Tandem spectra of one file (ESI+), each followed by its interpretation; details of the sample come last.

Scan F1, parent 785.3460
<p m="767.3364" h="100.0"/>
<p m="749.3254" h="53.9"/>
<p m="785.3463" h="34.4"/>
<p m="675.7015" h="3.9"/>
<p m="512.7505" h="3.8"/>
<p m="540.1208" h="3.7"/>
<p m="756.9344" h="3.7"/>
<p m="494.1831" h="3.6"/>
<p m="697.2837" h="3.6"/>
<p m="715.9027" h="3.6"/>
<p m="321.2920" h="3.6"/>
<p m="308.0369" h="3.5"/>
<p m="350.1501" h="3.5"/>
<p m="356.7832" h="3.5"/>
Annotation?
Losses from the precursor: H2O to 767.3364, 2 H2O to 749.3254. Formula: undetermined. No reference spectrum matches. Eluted at 149 s.

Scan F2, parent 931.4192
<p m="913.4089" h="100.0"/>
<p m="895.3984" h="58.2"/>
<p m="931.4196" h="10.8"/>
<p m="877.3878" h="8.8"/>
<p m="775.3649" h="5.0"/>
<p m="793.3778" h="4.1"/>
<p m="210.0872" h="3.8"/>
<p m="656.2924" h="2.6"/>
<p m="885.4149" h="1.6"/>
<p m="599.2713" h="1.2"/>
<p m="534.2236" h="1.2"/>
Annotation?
Losses from the precursor: H2O to 913.4089, 2 H2O to 895.3984. C46H59N8O13+; most likely C46H58N8O13 as [M+H]+. No structure assigned. A better scan would help confirm this. Estimated probability 0.72. Eluted at 187 s.

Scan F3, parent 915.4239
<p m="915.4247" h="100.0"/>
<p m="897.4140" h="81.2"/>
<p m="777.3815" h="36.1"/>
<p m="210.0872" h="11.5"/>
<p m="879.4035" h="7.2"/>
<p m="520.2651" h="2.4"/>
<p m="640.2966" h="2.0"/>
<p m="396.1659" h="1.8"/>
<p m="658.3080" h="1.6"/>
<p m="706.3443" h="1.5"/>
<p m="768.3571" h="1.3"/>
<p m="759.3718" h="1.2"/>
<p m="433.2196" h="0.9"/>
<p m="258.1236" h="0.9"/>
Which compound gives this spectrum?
Losses from the precursor: H2O to 897.4140. C46H59N8O12+; most likely C46H58N8O12 as [M+H]+. No structure assigned. Estimated probability 0.75. Eluted at 205 s.
Structure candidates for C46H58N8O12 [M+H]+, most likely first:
- CC(C=Cc1ccccc1)=CC=CC(C)C(O)C(O)C1NC(=O)CC(O)CNC(=O)CNC(=O)C(Cc2c[nH]c3ccccc23)NC(=O)CN(C)C(=O)CC2(O)NC(=O)CC2NC(=O)C1O (0.15)
- other (0.85)

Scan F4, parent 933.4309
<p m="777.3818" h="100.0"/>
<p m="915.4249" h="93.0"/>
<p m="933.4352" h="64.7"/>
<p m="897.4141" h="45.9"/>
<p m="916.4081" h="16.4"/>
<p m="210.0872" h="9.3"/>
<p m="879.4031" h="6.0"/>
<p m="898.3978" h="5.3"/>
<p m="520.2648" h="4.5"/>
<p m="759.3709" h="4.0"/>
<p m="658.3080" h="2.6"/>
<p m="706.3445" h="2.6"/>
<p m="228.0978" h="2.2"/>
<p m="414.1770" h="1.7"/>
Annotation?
Losses from the precursor: NH3 to 916.4081, H2O to 915.4249, 2 H2O to 897.4141. Formula: undetermined. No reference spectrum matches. Eluted at 242 s.

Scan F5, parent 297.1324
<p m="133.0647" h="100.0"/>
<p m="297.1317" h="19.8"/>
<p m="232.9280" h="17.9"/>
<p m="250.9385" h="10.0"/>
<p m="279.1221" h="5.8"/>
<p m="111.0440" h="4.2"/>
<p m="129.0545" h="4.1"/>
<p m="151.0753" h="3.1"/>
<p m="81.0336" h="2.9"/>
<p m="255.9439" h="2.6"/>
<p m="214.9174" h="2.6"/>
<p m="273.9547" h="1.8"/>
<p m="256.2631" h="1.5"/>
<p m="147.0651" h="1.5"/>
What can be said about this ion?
C15H21O6+; most likely C15H20O6 as [M+H]+. No structure assigned. Estimated probability 0.84. Eluted at 282 s.

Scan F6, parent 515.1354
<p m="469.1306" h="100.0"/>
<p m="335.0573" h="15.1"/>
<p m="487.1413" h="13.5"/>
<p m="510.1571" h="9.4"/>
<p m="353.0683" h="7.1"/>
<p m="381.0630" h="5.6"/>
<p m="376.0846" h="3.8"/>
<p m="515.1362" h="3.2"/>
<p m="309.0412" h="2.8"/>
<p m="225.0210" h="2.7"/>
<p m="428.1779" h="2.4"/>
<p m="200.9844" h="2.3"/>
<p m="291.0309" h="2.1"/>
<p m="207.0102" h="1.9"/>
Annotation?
Losses from the precursor: CO to 487.1413, CH2O2 to 469.1306. Formula: undetermined. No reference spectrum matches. Eluted at 298 s.

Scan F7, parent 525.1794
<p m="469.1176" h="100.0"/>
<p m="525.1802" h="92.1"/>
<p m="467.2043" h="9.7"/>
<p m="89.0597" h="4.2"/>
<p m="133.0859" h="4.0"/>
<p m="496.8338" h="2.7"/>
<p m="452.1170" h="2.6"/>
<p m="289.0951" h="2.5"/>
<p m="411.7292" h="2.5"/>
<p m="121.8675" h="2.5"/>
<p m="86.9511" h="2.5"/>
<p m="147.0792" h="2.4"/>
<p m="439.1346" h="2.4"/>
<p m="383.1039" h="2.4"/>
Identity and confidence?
Losses from the precursor: C4H8 to 469.1176. Tentative formulas, best first: C26H29N4O6S+, score 0.32. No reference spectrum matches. Eluted at 317 s.

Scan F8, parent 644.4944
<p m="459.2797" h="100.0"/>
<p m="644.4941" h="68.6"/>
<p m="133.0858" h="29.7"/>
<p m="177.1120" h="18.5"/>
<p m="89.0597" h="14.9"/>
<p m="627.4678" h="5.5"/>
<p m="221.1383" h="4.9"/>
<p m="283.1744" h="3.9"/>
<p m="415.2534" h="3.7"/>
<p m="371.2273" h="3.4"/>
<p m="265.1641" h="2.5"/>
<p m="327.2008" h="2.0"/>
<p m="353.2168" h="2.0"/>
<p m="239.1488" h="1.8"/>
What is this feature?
C32H70NO11+; most likely C32H66O11 as [M+NH4]+. No structure assigned. Class: Organooxygen compounds. Estimated probability 0.87. Eluted at 324 s.
Structure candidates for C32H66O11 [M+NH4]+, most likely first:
- CCCCCCCCCCCCOCCOCCOCCOCCOCCOCCOCCOCCOCCOCCO (0.37)
- CC(C)CC(C)CC(CC(C)C)OCCOCCOCCOCCOCCOCCOCCOCCOCCOCCO (0.06)
- CCCCCCCCCCC(C)OCCOCCOCCOCCOCCOCCOCCOCCOCCOCCO (in silico) (0.04)
- other (0.53)

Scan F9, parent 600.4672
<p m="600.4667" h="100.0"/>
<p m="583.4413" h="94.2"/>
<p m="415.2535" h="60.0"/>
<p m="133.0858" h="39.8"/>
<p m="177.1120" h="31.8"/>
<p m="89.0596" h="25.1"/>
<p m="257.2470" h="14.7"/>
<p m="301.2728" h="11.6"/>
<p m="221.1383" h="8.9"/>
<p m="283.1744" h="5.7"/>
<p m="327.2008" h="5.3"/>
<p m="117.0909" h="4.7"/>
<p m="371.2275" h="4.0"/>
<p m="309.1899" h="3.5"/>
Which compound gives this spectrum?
Losses from the precursor: NH3 to 583.4413. Likely Polidocanol, CCCCCCCCCCCCOCCOCCOCCOCCOCCOCCOCCOCCOCCO or a close isomer (C30H62O10, [M+NH4]+). Class: Organooxygen compounds. Estimated probability 0.81. Eluted at 325 s.
Structure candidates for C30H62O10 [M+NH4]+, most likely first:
- Polidocanol, CCCCCCCCCCCCOCCOCCOCCOCCOCCOCCOCCOCCOCCO (0.81)
- other (0.19)

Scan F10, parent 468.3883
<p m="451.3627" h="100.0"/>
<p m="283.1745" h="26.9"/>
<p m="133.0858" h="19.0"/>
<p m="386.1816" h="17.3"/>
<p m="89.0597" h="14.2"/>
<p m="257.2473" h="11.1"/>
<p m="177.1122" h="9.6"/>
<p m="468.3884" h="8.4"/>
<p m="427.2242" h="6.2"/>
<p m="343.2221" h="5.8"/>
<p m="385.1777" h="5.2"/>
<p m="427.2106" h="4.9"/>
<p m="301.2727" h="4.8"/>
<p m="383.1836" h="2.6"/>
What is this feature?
Losses from the precursor: NH3 to 451.3627. [M+NH4]+ of C24H50O7; a weak lead is Hexaethylene glycol monododecyl ether, CCCCCCCCCCCCOCCOCCOCCOCCOCCOCCO or something close to it. Estimated probability 0.51. Eluted at 329 s.
Structure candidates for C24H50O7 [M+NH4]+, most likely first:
- Hexaethylene glycol monododecyl ether, CCCCCCCCCCCCOCCOCCOCCOCCOCCOCCO (0.51)
- other (0.49)

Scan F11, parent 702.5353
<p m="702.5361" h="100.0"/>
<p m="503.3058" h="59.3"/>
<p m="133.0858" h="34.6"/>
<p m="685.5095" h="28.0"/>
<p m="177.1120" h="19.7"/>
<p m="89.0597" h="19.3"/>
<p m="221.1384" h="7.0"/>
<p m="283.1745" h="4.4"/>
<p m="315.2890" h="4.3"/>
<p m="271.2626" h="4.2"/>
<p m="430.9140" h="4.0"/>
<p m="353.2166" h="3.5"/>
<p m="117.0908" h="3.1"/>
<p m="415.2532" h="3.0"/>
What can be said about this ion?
Losses from the precursor: NH3 to 685.5095. Peaks explained: 503.3058 C22H47O12+, 133.0858 C6H13O3+. Ion formula probably C35H76NO12+. Estimated probability 0.64. Eluted at 332 s.
Structure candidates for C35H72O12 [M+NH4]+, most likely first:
- CCCCCCCCCCCCCOCCOCCOCCOCCOCCOCCOCCOCCOCCOCCOCCO (0.13)
- CCCCCCCCCCCC(C)OCCOCCOCCOCCOCCOCCOCCOCCOCCOCCOCCO (in silico) (0.08)
- other (0.79)

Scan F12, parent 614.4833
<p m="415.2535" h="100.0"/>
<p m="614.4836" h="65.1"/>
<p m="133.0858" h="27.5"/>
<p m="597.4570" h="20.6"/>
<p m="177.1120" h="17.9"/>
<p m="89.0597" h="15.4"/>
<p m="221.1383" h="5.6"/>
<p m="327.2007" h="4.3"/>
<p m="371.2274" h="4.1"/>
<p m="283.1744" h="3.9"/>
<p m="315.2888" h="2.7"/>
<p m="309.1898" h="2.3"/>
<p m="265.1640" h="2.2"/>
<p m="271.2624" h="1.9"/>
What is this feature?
Losses from the precursor: NH3 to 597.4570. Main product ions: 597.4570 C31H65O10+, 415.2535 C18H39O10+, 221.1383 C10H21O5+, 177.1120 C8H17O4+, 133.0858 C6H13O3+, 89.0597 C4H9O2+. C31H68NO10+; most likely C31H64O10 as [M+NH4]+. No structure assigned. Estimated probability 0.84. Eluted at 333 s.
Structure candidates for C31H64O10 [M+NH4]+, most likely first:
- CCCCCCCCCCCCCOCCOCCOCCOCCOCCOCCOCCOCCOCCO (0.05)
- CCCCCCCC(CCCCC)OCCOCCOCCOCCOCCOCCOCCOCCOCCO (0.05)
- CCCCCCCCCCCC(C)OCCOCCOCCOCCOCCOCCOCCOCCOCCO (in silico) (0.03)
- other (0.87)

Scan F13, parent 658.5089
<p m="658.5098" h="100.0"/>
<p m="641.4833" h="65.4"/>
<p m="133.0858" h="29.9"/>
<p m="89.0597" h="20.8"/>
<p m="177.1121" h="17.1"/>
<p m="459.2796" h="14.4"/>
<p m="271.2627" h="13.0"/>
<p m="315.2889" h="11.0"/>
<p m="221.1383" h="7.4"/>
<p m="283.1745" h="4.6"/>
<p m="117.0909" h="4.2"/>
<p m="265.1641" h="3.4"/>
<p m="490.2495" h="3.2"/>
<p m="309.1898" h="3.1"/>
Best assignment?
Losses from the precursor: NH3 to 641.4833. [M+NH4]+ of C33H68O11; a weak lead is C13-Alcohol-10-ethoxylate, CCCCCCCCCCCCCOCCOCCOCCOCCOCCOCCOCCOCCOCCOCCO or something close to it. Estimated probability 0.51. Eluted at 334 s.
Structure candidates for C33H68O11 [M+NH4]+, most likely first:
- C13-Alcohol-10-ethoxylate, CCCCCCCCCCCCCOCCOCCOCCOCCOCCOCCOCCOCCOCCOCCO (0.40)
- CC(C)CCCCCCCCCCOCCOCCOCCOCCOCCOCCOCCOCCOCCOCCO (0.07)
- other (0.53)

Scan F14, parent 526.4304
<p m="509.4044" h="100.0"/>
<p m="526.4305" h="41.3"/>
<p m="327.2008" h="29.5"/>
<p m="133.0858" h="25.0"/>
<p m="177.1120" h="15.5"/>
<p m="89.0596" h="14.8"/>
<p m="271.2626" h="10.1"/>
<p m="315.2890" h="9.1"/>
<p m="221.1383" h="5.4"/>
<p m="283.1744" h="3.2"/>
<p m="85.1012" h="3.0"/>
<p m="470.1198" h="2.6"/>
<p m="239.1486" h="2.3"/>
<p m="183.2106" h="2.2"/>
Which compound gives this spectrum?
Losses from the precursor: NH3 to 509.4044. Main product ions: 509.4044 C27H57O8+, 327.2008 C14H31O8+, 271.2626 C17H35O2+. C27H60NO8+; most likely C27H56O8 as [M+NH4]+. No structure assigned. Class: Organooxygen compounds. Estimated probability 0.90. Eluted at 336 s.
Structure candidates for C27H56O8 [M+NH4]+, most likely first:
- CCCCCCCCCCCCCOCCOCCOCCOCCOCCOCCOCCO (0.23)
- CC(C)CCCCCCCCCCOCCOCCOCCOCCOCCOCCOCCO (0.16)
- other (0.61)

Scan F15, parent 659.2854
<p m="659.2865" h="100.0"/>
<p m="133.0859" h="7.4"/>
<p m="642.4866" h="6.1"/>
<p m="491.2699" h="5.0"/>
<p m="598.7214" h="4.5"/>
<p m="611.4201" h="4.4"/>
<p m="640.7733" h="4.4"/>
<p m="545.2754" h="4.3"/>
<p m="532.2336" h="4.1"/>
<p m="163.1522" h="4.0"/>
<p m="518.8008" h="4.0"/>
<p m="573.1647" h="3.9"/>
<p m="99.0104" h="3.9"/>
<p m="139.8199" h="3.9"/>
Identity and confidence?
Ion formula probably C33H50NaO8P2+. This ion alone may not settle the call. Eluted at 340 s.

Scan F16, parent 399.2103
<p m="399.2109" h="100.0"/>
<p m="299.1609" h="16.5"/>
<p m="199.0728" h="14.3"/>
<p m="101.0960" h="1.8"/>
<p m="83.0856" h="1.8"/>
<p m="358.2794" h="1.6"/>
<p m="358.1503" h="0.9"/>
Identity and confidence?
Small ions: 83.0856 C6H11+. Tentative formulas, best first: C17H32N2NaO7+, score 0.12. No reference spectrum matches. Eluted at 343 s.

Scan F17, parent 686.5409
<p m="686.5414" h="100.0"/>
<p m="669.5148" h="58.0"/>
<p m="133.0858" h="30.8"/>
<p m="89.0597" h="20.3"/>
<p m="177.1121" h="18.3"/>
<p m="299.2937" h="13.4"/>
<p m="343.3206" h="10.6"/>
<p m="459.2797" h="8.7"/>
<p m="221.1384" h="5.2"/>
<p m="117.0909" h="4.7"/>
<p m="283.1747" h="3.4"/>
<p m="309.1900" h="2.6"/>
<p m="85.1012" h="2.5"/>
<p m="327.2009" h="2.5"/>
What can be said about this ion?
Losses from the precursor: NH3 to 669.5148. Peaks explained: 669.5148 C35H73O11+, 177.1121 C8H17O4+, 133.0858 C6H13O3+, 89.0597 C4H9O2+. [M+NH4]+ of C35H72O11; a weak lead is CCCCCCCCCCCCCCCOCCOCCOCCOCCOCCOCCOCCOCCOCCOCCO or something close to it. Estimated probability 0.56. Eluted at 347 s.
Structure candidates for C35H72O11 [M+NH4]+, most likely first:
- CCCCCCCCCCCCCCCOCCOCCOCCOCCOCCOCCOCCOCCOCCOCCO (0.56)
- other (0.44)

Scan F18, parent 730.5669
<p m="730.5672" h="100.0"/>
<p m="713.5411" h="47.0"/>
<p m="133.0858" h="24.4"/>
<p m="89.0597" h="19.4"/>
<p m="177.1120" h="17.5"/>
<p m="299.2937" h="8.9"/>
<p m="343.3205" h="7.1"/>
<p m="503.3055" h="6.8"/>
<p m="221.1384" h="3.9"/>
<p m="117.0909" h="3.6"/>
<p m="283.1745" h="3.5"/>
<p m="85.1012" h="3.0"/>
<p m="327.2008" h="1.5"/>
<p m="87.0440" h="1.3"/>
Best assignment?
Losses from the precursor: NH3 to 713.5411. [M+NH4]+ of C37H76O12; a weak lead is CCCCCCCCCCCCCCCOCCOCCOCCOCCOCCOCCOCCOCCOCCOCCOCCO or something close to it. Estimated probability 0.51. Eluted at 347 s.
Structure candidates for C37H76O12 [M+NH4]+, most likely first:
- CCCCCCCCCCCCCCCOCCOCCOCCOCCOCCOCCOCCOCCOCCOCCOCCO (0.41)
- other (0.59)

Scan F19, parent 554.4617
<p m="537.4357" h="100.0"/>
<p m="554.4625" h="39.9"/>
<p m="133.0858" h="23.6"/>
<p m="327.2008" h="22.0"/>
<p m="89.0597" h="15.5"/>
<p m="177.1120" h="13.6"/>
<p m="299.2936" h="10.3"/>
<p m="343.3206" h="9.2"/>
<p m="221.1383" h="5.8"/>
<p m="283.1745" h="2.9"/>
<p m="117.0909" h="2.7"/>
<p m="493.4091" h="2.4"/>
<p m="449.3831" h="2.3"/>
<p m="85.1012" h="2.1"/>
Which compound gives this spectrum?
Losses from the precursor: NH3 to 537.4357. Peaks explained: 537.4357 C29H61O8+, 327.2008 C14H31O8+, 299.2936 C19H39O2+. [M+NH4]+ of C29H60O8; a weak lead is CCCCCCCCCCCCCCCOCCOCCOCCOCCOCCOCCOCCO or something close to it. Class: Organooxygen compounds. Estimated probability 0.65. Eluted at 348 s.
Structure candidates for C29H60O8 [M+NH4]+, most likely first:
- CCCCCCCCCCCCCCCOCCOCCOCCOCCOCCOCCOCCO (0.65)
- other (0.35)

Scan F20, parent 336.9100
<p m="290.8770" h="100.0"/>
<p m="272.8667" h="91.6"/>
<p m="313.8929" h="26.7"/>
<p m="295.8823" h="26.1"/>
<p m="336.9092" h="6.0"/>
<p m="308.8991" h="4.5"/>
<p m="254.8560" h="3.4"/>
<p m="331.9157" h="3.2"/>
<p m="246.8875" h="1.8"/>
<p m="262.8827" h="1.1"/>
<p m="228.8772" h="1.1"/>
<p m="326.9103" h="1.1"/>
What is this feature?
Likely inorganic or metal-containing ion. Estimated probability 0.80. Eluted at 467 s.

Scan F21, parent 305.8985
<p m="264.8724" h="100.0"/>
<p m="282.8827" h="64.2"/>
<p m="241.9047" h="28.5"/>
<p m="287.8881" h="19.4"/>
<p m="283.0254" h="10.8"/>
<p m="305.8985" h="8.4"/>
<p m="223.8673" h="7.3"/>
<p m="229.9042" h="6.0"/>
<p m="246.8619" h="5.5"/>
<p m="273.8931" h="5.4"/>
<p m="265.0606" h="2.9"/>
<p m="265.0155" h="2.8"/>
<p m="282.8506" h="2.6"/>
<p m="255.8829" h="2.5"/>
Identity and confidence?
Likely inorganic or metal-containing ion. A better scan would help confirm this. Estimated probability 0.78. Eluted at 467 s.

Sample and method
Sample origin: Methylobacter tundripaludum
Mass spectrometer: Q-Exactive
Preparation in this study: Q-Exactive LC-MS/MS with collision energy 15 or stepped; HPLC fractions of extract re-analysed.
Project: Methylobacter Natural Product Discovery
Repository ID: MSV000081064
